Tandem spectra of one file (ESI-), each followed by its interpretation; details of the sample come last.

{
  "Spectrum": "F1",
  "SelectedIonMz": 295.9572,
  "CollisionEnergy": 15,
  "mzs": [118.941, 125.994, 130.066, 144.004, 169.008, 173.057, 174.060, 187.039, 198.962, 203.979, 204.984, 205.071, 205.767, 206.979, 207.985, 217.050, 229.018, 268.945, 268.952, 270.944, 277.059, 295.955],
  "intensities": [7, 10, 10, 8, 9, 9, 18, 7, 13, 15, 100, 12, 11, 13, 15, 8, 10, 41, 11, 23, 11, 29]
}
[M-H]- of C7H8ClN3O4S2; best candidate, uncertain: Hydrochlorothiazide, NS(=O)(=O)c1cc2c(cc1Cl)NCNS2(=O)=O. Estimated probability 0.62. Eluted at 138 s.
Possible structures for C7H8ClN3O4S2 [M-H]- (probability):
- Hydrochlorothiazide, NS(=O)(=O)c1cc2c(cc1Cl)NCNS2(=O)=O (0.62)
- other (0.38)
Peaks:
- 295.955 = C7H7ClN3O4S2- precursor
- 268.945 = C6H6ClN2O4S2- loss of HCN
- 206.979 = C6H7O4S2- loss of CClN3
- 204.984 = C6H6ClN2O2S- loss of CHNO2S
- 203.979 = C6H6NO3S2- loss of CHClN2O
- 169.008 = C6H5N2O2S- loss of CH2ClNO2S
- 144.004 = C3H2N3O4- loss of C4H5ClS2
- 125.994 = C3N3O3- loss of C4H7ClOS2

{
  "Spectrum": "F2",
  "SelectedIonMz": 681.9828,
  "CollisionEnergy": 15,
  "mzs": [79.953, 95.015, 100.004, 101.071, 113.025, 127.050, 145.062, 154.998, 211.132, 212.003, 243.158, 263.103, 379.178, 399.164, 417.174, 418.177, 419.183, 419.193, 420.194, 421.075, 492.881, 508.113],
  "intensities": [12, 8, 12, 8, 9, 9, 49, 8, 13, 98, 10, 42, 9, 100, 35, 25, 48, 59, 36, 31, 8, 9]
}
No confident formula. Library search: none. Eluted at 143 s.

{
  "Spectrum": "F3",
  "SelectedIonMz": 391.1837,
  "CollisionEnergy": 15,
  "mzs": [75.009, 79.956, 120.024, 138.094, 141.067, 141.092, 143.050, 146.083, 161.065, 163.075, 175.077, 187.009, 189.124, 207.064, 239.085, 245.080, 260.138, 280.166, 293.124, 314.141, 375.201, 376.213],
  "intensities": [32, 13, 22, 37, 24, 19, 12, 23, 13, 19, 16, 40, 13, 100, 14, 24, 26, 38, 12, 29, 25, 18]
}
No confident formula. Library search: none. Eluted at 188 s.

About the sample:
MS platform: Waters SYNAPT G2-S
